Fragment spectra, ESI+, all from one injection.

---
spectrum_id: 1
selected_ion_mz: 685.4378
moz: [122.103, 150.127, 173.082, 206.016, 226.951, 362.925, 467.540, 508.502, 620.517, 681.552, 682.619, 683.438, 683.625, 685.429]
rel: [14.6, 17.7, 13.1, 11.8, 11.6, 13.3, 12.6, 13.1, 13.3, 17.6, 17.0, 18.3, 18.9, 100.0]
Best ion formula, uncertain: C42H63NaO4P+. Another ion of the same compound would help confirm this. Much of the strong signal is not assigned to this ion. Retention time: 13.8 min.

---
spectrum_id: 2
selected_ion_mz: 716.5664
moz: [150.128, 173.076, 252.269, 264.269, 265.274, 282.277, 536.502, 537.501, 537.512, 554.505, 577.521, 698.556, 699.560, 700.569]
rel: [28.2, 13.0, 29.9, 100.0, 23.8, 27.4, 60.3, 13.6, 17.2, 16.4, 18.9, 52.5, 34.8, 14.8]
Likely the lipid HexCer 34:1;O3 (C40H77NO9, [M+H]+). Retention time: 13.8 min.
Annotated peaks: 150.128 = C10H16N+ | 252.269 = C17H34N+ | 264.269 = C18H34N+ | 282.277 = C18H36NO+ | 536.502 = C34H66NO3+ | 537.501 = C38H65O+ | 577.521 = C37H69O4+ | 698.556 = C40H76NO8+ (loss of H2O)

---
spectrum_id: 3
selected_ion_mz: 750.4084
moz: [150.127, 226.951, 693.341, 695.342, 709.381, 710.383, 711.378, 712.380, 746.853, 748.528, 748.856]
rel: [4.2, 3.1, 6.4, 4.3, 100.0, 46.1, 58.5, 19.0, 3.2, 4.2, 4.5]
Tentative formulas, best first: C37H61NNaO13+ (score 0.08, explains 78%). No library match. Retention time: 13.9 min.

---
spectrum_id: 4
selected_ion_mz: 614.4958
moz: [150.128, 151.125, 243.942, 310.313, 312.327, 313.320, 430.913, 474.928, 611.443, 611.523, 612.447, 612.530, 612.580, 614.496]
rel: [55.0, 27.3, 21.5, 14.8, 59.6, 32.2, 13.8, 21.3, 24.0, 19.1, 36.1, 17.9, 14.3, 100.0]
Small ions: 150.128 C10H16N+. No confident formula. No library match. Retention time: 14.2 min.

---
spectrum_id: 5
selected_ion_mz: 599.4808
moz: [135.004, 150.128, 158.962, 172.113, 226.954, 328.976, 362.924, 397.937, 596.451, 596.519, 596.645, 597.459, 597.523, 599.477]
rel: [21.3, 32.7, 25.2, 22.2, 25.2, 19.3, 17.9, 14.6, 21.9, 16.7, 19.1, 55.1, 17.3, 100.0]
Small ions: 150.128 C10H16N+. No confident formula. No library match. Retention time: 14.3 min.

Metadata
Source given for the study: mixed oral bacterial isolates
MS platform: maXis
Preparation in this study: Biofilm ethyl acetate extraction, then acetonitrile/methanol; UHPLC Kinetex C18 with maXis qTOF, positive ESI, m/z 100-2000, data-dependent MS/MS.
Sample metadata: material: biofilm extract
Project: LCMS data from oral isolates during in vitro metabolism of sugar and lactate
